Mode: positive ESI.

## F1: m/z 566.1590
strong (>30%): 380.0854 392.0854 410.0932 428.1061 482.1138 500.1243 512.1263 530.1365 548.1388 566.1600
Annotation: Tentative composition C26H29O14+. The selected precursor is its M+1 isotope peak. Elutes at 571 s.

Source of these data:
Source given for the study: vinegar
Instrument: Agilent 5977B,  TripleTOF5600
Sample: material: commercial vinegar
Title: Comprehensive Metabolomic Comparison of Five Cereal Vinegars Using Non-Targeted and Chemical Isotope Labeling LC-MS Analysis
